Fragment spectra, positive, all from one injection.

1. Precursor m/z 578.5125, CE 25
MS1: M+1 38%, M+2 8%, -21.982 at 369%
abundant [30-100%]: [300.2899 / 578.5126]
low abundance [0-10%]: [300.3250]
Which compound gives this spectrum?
Ion formula probably C34H69NNaO4+. This ion alone may not settle the call. Elutes at 6.9 min.

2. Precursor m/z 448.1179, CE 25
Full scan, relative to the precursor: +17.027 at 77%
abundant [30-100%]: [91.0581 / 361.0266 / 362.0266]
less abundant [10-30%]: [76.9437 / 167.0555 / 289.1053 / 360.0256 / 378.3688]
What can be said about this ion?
Formula candidates: C20H22N3O7S+ (49% of fragment height). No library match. Elutes at 7.0 min.

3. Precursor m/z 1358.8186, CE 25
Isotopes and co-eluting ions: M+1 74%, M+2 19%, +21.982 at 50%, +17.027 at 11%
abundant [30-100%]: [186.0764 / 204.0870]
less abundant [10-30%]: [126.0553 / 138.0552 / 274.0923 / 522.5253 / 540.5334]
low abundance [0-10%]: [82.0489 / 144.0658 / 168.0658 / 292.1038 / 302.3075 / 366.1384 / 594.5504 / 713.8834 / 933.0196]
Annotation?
Tentatively GM2 d18:0/16:0, CCCCCCCCCCCCCCCC(=O)NC(COC1OC(CO)C(OC2OC(CO)C(OC3OC(CO)C(O)C(O)C3NC(C)=O)C(OC3(C(=O)O)CC(O)C(NC(C)=O)C(C(O)C(O)CO)O3)C2O)C(O)C1O)C(O)CCCCCCCCCCCCCCC or a related isomer (C65H119N3O26, [M+H]+). Estimated probability 0.51. Elutes at 7.0 min.
Peak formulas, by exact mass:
126.0553 C6H8NO2+
138.0552 C7H8NO2+
144.0658 C6H10NO3+
168.0658 C8H10NO3+
186.0764 C8H12NO4+
204.0870 C8H14NO5+
292.1038 C11H18NO8+
Ranked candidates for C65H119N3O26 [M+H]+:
GM2 d18:0/16:0, CCCCCCCCCCCCCCCC(=O)NC(COC1OC(CO)C(OC2OC(CO)C(OC3OC(CO)C(O)C(O)C3NC(C)=O)C(OC3(C(=O)O)CC(O)C(NC(C)=O)C(C(O)C(O)CO)O3)C2O)C(O)C1O)C(O)CCCCCCCCCCCCCCC: 0.15
something else: 0.85

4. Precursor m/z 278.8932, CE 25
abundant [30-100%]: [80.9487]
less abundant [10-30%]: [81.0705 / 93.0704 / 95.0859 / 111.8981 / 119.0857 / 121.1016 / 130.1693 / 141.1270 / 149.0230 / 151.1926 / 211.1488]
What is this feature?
No confident formula. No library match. The spectrum may be mixed. Elutes at 7.0 min.

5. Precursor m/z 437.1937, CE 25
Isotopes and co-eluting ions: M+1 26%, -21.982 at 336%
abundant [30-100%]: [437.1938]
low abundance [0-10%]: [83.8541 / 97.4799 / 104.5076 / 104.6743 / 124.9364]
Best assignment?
Ion formula probably C24H30NaO6+. This ion alone may not settle the call. Elutes at 7.0 min.

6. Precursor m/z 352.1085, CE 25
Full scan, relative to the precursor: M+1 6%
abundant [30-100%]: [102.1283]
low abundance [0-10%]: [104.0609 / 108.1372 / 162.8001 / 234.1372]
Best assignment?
Small ions: 102.1283 C6H16N+. Formula candidates: C9H22NO13+ (59% of fragment height). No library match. Elutes at 7.0 min.

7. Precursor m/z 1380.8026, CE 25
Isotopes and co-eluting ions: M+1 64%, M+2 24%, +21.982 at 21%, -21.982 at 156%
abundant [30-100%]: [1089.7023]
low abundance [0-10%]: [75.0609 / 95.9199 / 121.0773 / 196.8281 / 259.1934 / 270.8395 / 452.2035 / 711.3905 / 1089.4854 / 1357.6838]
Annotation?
Ion formula probably C65H119N3NaO26+. This ion alone may not settle the call. Estimated probability 0.61. Elutes at 7.0 min.
Peak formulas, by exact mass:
121.0773 C7H9N2+
1089.7023 C57H101O19+

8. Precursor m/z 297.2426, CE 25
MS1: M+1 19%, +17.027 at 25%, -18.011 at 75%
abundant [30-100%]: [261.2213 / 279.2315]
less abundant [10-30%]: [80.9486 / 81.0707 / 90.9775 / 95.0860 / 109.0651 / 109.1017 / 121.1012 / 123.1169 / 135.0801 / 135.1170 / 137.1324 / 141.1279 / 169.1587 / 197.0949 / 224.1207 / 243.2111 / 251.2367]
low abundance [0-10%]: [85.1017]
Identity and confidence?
Composition C18H33O3+; not identified further. Estimated probability 1.00. Elutes at 7.0 min.
Peak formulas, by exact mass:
81.0707 C6H9+
85.1017 C6H13+
95.0860 C7H11+
109.0651 C7H9O+
109.1017 C8H13+
121.1012 C9H13+
123.1169 C9H15+
135.0801 C9H11O+
135.1170 C10H15+
137.1324 C10H17+
141.1279 C9H17O+
169.1587 C11H21O+
243.2111 C18H27+ (loss of 3 H2O)

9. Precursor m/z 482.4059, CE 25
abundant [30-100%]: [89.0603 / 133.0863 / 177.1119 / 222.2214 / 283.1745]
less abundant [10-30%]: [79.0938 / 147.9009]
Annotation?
Composition C25H56NO7+; not identified further. This scan alone may not settle the call. The spectrum may be mixed. Elutes at 7.1 min.

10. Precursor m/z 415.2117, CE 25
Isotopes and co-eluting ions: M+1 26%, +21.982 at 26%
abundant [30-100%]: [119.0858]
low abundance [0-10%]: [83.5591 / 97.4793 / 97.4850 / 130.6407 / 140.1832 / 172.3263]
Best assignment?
Composition C24H31O6+; not identified further. This scan alone may not settle the call. Estimated probability 0.94. Elutes at 7.1 min.
Peak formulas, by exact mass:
119.0858 C9H11+
Ranked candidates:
Schizandrin, COc1cc2c(c(OC)c1OC)-c1c(cc(OC)c(OC)c1OC)CC(C)(O)C(C)C2 as [M+H-H2O]+: 0.38
Dimethyldibenzylidene sorbitol, Cc1ccc(C2OC3COC(c4ccc(C)c(C)c4)OC3C(C(O)CO)O2)cc1C as [M+H]+: 0.04
CCc1ccc(C2OC3COC(c4ccc(CC)cc4)OC3C(C(O)CO)O2)cc1 as [M+H]+: 0.03
something else: 0.55

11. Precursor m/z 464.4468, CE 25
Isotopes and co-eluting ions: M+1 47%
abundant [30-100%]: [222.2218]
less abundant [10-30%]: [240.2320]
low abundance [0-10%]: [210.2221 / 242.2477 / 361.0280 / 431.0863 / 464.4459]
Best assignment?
Ion formula probably C30H58NO2+. This ion alone may not settle the call. Estimated probability 0.81. Elutes at 7.0 min.
Peak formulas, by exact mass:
210.2221 C14H28N+
222.2218 C15H28N+
464.4459 precursor

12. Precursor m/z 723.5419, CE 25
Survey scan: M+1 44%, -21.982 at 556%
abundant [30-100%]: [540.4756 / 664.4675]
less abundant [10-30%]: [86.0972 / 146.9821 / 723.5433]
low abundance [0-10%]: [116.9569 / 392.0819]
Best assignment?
Composition C39H77N2NaO6P+; not identified further. Elutes at 7.0 min.

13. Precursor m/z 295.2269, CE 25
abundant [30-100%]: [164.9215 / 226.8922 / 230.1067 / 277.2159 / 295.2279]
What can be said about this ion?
Composition C18H31O3+; not identified further. This scan alone may not settle the call. The spectrum may be mixed. Elutes at 7.0 min.

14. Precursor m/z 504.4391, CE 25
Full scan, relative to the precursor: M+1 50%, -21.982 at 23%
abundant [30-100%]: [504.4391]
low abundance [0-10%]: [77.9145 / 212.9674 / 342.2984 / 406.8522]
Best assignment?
Composition C30H59NNaO3+; not identified further. This ion alone may not settle the call. Elutes at 7.1 min.

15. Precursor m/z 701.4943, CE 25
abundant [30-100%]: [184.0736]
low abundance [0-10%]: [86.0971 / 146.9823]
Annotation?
Composition C36H72NNaO8P+; not identified further. What was isolated is the M+1 isotope of that ion. Estimated probability 0.95. The spectrum may be mixed. Elutes at 7.0 min.

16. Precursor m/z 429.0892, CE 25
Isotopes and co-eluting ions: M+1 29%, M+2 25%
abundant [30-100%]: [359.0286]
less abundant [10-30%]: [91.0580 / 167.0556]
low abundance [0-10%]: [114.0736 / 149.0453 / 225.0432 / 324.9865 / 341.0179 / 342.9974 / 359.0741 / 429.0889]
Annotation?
Reads as siloxane background ion. Estimated probability 0.95. Elutes at 7.0 min.

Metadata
Sample origin: Homo sapiens
Acquired on: Thermo Q Exactive Orbitrap
This injection: blank injection
Sample: material: renal cancer cells; medium: DMEM with 10% fetal bovine serum; genotype: control shRNA (shNC); extract: methanol-chloroform lipid extraction; method: positive ion mode; strain: RCC4
Project: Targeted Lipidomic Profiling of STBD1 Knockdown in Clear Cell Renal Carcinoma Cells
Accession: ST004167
